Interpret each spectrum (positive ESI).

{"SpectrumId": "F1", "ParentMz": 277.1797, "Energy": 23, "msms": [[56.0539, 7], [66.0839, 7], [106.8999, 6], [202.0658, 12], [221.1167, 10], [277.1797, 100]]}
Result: Best ion formula, uncertain: C17H25O3+. A better scan would help confirm this. It comes off at 26.2 min.

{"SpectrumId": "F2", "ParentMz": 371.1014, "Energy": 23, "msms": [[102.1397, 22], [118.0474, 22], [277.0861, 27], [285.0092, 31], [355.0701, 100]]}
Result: Reads as siloxane background ion. A better scan would help confirm this. (p = 0.93). It comes off at 26.2 min.

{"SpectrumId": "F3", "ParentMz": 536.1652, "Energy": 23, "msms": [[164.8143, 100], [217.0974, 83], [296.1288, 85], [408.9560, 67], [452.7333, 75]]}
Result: Reads as siloxane background ion. A better scan would help confirm this. (p = 0.93). It comes off at 26.2 min.

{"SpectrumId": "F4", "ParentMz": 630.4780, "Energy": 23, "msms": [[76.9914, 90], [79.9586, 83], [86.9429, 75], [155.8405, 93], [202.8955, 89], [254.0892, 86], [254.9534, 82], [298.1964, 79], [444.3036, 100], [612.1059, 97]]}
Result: Best ion formula, uncertain: C31H68NO11+. A better scan would help confirm this. Much of the strong signal is not assigned to this ion. It comes off at 26.3 min.

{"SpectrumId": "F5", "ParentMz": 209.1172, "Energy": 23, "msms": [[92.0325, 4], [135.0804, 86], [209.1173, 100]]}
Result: Likely formula C12H16O3 ([M+H]+, ion C12H17O3+). (p = 0.76). It comes off at 26.3 min.
Assigned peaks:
- 135.0804 C9H11O+
- 209.1173 precursor

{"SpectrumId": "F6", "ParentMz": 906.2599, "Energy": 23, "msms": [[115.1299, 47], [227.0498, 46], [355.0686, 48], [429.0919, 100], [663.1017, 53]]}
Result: Reads as siloxane background ion. A better scan would help confirm this. (p = 0.93). It comes off at 26.2 min.

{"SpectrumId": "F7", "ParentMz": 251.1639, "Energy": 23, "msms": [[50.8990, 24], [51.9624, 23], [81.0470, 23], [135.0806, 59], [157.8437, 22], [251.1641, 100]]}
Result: Best ion formula, uncertain: C15H23O3+. The spectrum may be mixed. It comes off at 26.2 min.

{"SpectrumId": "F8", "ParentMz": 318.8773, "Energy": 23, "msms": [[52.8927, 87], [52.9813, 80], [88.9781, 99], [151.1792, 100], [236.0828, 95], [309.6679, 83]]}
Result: Reads as inorganic or metal-containing ion. (p = 0.65). It comes off at 26.3 min.

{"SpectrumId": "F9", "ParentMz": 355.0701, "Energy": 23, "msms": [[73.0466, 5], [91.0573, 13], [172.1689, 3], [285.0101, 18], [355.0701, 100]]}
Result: Reads as siloxane background ion. (p = 0.95). It comes off at 26.2 min.

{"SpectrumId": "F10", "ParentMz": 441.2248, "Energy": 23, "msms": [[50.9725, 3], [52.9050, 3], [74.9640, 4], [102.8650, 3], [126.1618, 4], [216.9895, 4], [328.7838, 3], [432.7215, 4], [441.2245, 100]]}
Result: Best ion formula, uncertain: C24H34NaO6+. This ion alone may not settle the call. It comes off at 26.3 min.

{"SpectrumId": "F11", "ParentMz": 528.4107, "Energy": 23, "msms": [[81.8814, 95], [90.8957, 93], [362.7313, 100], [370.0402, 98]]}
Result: Best ion formula, uncertain: C26H58NO9+. A better scan would help confirm this. Much of the strong signal is not assigned to this ion. It comes off at 26.3 min.

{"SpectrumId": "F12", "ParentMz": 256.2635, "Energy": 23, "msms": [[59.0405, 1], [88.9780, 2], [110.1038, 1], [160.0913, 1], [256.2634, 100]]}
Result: Best ion formula, uncertain: C16H34NO+. It comes off at 26.2 min.

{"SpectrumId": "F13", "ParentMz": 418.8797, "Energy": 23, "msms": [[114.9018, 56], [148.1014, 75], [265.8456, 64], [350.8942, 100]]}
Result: Reads as inorganic or metal-containing ion. (p = 0.65) The spectrum may be mixed. It comes off at 26.2 min.

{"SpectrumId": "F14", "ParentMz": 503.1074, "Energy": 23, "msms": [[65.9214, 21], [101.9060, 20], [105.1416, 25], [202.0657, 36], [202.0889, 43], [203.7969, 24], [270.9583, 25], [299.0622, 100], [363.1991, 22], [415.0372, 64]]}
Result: Reads as siloxane background ion. A better scan would help confirm this. (p = 0.93). It comes off at 26.2 min.

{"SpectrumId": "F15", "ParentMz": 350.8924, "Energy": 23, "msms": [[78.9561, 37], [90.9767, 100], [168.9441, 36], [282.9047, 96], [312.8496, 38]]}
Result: Reads as inorganic or metal-containing ion. (p = 0.65). It comes off at 26.3 min.

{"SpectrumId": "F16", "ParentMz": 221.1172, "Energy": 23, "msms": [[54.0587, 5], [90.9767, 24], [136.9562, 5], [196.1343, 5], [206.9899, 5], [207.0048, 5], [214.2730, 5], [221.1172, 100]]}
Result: The ion is C13H17O3+. A better scan would help confirm this. It comes off at 26.3 min.

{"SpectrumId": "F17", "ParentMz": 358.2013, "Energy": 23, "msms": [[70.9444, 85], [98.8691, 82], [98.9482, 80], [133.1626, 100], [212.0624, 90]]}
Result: Best ion formula, uncertain: C21H28NO4+. Much of the strong signal is not assigned to this ion. It comes off at 26.3 min.

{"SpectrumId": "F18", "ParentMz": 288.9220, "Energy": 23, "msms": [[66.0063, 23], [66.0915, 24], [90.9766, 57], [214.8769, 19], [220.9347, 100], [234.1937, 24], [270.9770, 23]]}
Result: Reads as inorganic or metal-containing ion. (p = 0.65). It comes off at 26.2 min.

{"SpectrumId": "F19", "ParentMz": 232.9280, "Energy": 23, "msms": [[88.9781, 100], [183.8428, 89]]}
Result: Best ion formula, uncertain: C5H3ClNaO5S+. This ion alone may not settle the call. (p = 0.67) The spectrum may be mixed. It comes off at 26.2 min.
Assigned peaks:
- 88.9781 C3H2ClO+

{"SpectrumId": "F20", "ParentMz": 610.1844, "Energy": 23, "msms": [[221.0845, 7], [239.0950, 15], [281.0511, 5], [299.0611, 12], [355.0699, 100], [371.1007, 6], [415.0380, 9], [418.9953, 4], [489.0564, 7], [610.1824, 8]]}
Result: Reads as siloxane background ion. (p = 0.95). It comes off at 26.3 min.

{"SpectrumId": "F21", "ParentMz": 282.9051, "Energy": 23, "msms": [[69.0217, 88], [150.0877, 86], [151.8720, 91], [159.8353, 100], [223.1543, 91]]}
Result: Best ion formula, uncertain: C8H5KO3PS2+. A better scan would help confirm this. Much of the strong signal is not assigned to this ion. It comes off at 26.2 min.

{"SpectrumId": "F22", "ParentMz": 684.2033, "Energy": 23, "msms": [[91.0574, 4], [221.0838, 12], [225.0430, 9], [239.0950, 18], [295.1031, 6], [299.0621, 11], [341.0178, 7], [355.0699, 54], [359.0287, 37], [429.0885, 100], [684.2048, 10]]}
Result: Reads as siloxane background ion. (p = 0.95). It comes off at 26.3 min.

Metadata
Source: Homo sapiens
Instrument: Thermo Orbitrap Exploris 240
Preparation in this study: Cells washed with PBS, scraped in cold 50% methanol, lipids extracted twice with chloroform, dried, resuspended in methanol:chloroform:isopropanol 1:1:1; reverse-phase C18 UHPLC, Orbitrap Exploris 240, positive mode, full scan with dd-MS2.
Time: 24 hours post infection
Material: cultured fibroblast cells
Treatment: HCMV infection (TB40/E-GFP)
Strain: HFF-hTERT fibroblasts
Sample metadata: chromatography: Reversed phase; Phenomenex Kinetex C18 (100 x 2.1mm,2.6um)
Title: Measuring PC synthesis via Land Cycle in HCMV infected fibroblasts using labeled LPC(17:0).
